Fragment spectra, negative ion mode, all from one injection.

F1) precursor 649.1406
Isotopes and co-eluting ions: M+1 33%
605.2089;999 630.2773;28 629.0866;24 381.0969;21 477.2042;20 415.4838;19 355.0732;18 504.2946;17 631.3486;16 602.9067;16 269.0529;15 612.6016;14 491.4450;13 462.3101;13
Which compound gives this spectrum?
Ion formula probably C29H29O17-. A better scan would help confirm this. Some main peaks are unassigned, so the spectrum may be mixed. tR 67.7 min. Collision energy 35.

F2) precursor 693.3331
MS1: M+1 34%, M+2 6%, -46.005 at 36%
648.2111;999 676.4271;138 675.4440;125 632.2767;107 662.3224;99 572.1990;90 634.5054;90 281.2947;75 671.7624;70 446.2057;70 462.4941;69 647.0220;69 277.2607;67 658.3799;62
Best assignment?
Ion formula probably C32H53O16-. A better scan would help confirm this. Some main peaks are unassigned, so the spectrum may be mixed. tR 66.9 min. Collision energy 35.

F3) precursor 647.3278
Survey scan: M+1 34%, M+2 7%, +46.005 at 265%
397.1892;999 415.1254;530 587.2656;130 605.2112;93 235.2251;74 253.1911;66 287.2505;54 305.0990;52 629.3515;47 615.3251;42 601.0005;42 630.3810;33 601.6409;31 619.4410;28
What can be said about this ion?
Ion formula probably C31H51O14-. Another ion of the same compound would help confirm this. tR 66.8 min. Collision energy 35.

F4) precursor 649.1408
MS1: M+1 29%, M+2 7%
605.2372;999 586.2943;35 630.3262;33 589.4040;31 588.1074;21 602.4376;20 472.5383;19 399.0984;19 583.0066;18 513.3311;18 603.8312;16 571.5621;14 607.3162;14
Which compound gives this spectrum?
Ion formula probably C29H29O17-. A better scan would help confirm this. Some main peaks are unassigned, so the spectrum may be mixed. tR 67.8 min. Collision energy 35.

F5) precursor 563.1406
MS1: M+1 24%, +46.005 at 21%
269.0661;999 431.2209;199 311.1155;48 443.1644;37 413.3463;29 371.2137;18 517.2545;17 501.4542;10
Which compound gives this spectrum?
Likely formula C26H28O14 ([M-H]-, ion C26H27O14-). A better scan would help confirm this. tR 66.6 min. Collision energy 35.
Assigned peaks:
- m/z 269.0661 C12H13O7-
Chance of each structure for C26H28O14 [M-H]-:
- 0.30 Apiin, O=c1cc(-c2ccc(O)cc2)oc2cc(OC3OC(CO)C(O)C(O)C3OC3OCC(O)(CO)C3O)cc(O)c12
- 0.03 O=c1cc(-c2ccc(O)cc2)oc2cc(OC3OC(CO)C(OC4OCC(O)(CO)C4O)C(O)C3O)cc(O)c12
- 0.67 not listed

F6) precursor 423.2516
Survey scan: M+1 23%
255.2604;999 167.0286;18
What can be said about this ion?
Ion formula probably C20H40O7P-. A better scan would help confirm this. Some main peaks are unassigned, so the spectrum may be mixed. tR 67.7 min. Collision energy 35.

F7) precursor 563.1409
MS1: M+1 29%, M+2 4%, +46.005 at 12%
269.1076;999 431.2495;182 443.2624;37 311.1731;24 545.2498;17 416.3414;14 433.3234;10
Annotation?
Ion formula probably C26H27O14-. A better scan would help confirm this. Some main peaks are unassigned, so the spectrum may be mixed. tR 68.0 min. Collision energy 35.

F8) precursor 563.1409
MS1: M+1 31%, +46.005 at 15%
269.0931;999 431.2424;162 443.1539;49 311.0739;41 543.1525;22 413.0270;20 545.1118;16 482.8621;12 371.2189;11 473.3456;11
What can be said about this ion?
Ion formula probably C26H27O14-. A better scan would help confirm this. Some main peaks are unassigned, so the spectrum may be mixed. tR 66.7 min. Collision energy 35.

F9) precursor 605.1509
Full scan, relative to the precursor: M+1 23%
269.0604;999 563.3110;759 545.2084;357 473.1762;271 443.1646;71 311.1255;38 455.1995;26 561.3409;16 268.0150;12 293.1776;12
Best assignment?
Ion formula probably C28H29O15-. Some main peaks are unassigned, so the spectrum may be mixed. tR 67.0 min. Collision energy 35.

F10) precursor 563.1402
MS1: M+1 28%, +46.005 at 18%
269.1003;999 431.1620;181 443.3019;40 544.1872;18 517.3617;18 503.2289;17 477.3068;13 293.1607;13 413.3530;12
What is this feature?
Composition C26H27O14-; not identified further. A better scan would help confirm this. Some main peaks are unassigned, so the spectrum may be mixed. tR 66.1 min. Collision energy 35.

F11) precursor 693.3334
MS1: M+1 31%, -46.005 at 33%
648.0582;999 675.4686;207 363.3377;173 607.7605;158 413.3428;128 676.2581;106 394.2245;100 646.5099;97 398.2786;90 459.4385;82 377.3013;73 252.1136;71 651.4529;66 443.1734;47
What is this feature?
Ion formula probably C32H53O16-. A better scan would help confirm this. Some main peaks are unassigned, so the spectrum may be mixed. tR 66.9 min. Collision energy 35.

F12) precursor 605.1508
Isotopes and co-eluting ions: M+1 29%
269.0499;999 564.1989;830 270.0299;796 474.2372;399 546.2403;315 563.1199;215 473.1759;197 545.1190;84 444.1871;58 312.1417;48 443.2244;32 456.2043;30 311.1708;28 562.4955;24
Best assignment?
Ion formula probably C28H29O15-. A better scan would help confirm this. Some main peaks are unassigned, so the spectrum may be mixed. tR 67.0 min. Collision energy 35.

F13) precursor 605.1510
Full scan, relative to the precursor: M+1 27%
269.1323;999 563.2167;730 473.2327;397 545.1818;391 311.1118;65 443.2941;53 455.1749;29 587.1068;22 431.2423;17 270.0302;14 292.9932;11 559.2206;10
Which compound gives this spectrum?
Composition C28H29O15-; not identified further. A better scan would help confirm this. Some main peaks are unassigned, so the spectrum may be mixed. tR 66.9 min. Collision energy 35.

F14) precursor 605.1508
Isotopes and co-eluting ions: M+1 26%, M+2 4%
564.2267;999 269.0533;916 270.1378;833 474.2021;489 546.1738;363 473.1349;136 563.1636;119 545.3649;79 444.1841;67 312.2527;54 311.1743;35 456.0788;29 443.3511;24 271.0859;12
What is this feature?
Ion formula probably C28H29O15-. A better scan would help confirm this. Some main peaks are unassigned, so the spectrum may be mixed. tR 67.1 min. Collision energy 35.

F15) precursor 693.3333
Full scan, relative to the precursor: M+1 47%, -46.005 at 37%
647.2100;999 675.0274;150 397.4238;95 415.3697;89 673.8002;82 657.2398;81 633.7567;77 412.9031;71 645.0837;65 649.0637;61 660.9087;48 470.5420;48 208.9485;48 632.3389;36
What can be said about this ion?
Ion formula probably C32H53O16-. A better scan would help confirm this. Some main peaks are unassigned, so the spectrum may be mixed. tR 66.7 min. Collision energy 35.

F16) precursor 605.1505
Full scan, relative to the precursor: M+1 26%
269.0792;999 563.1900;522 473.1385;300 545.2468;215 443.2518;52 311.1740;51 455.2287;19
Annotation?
Composition C28H29O15-; not identified further. A better scan would help confirm this. Some main peaks are unassigned, so the spectrum may be mixed. tR 67.6 min. Collision energy 35.

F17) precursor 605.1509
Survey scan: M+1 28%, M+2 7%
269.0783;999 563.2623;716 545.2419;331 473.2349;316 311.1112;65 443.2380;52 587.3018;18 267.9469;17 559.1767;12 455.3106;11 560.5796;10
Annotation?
Ion formula probably C28H29O15-. A better scan would help confirm this. Some main peaks are unassigned, so the spectrum may be mixed. tR 66.3 min. Collision energy 35.

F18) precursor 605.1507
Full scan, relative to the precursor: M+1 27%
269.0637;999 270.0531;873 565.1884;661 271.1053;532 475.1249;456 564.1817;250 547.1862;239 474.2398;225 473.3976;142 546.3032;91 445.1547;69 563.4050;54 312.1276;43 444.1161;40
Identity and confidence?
Composition C28H29O15-; not identified further. A better scan would help confirm this. Some main peaks are unassigned, so the spectrum may be mixed. tR 67.6 min. Collision energy 35.

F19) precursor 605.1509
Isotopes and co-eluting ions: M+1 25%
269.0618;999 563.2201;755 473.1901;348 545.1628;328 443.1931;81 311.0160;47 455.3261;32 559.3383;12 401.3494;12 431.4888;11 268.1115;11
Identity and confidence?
Ion formula probably C28H29O15-. tR 66.3 min. Collision energy 35.

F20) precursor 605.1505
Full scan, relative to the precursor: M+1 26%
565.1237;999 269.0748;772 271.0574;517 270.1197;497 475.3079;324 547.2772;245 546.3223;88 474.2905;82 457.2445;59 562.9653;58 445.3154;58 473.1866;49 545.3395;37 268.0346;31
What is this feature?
Composition C28H29O15-; not identified further. A better scan would help confirm this. Some main peaks are unassigned, so the spectrum may be mixed. tR 67.6 min. Collision energy 35.

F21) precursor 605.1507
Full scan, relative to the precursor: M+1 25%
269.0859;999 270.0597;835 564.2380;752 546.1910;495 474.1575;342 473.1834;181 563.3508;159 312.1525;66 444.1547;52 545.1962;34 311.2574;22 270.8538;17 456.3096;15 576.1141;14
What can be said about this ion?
Composition C28H29O15-; not identified further. A better scan would help confirm this. tR 67.7 min. Collision energy 35.

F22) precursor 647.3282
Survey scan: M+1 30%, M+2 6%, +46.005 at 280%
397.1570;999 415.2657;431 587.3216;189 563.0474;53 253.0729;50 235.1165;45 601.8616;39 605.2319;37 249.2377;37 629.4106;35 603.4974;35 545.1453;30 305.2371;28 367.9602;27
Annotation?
Ion formula probably C31H51O14-. Another ion of the same compound would help confirm this. tR 66.9 min. Collision energy 35.

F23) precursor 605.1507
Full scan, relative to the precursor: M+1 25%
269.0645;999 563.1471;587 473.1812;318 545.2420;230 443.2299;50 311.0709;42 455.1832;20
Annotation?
Composition C28H29O15-; not identified further. A better scan would help confirm this. tR 67.7 min. Collision energy 35.

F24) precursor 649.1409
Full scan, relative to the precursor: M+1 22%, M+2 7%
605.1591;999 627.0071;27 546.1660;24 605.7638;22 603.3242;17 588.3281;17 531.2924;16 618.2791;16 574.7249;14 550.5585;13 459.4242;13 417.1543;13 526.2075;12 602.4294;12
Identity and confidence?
Tentative formulas, best first: C21H35N2O17P2- (score 0.35, explains 43%). tR 66.4 min. Collision energy 35.

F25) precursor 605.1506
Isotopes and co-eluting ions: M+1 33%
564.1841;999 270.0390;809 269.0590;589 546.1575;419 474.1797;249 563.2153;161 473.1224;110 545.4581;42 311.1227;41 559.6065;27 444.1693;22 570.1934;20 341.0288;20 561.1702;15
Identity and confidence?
Ion formula probably C28H29O15-. A better scan would help confirm this. Some main peaks are unassigned, so the spectrum may be mixed. tR 68.0 min. Collision energy 35.

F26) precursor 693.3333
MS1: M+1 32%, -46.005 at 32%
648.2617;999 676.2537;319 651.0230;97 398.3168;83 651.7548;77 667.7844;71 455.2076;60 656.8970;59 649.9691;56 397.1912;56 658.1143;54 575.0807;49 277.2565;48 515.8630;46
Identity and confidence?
Ion formula probably C32H53O16-. A better scan would help confirm this. tR 66.8 min. Collision energy 35.

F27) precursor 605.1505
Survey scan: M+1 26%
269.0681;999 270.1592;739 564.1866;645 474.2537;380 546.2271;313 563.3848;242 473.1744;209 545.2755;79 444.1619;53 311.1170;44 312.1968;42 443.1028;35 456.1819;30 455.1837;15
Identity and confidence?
Ion formula probably C28H29O15-. Some main peaks are unassigned, so the spectrum may be mixed. tR 67.6 min. Collision energy 35.

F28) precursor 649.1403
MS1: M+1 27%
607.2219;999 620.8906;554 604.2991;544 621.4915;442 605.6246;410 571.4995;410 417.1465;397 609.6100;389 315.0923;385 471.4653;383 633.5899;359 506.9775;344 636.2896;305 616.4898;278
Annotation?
Ion formula probably C29H29O17-. Some main peaks are unassigned, so the spectrum may be mixed. tR 67.5 min. Collision energy 35.

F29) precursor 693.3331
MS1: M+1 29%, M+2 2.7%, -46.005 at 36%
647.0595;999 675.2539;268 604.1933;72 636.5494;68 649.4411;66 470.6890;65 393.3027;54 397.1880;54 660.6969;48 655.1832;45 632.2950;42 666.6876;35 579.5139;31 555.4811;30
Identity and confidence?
Ion formula probably C32H53O16-. A better scan would help confirm this. Some main peaks are unassigned, so the spectrum may be mixed. tR 66.7 min. Collision energy 35.

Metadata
Listed for the study as a whole: Petroselinum crispum, blank sample
Instrument: LTQ-FT (Thermo Fisher Scientific)
Sample: treatment: greenhouse grown, 34S labeled; cultivar: Paramount; tissue: shoot; organism: Petroselinum crispum
Project: LC-MS analysis of parsley
Accession: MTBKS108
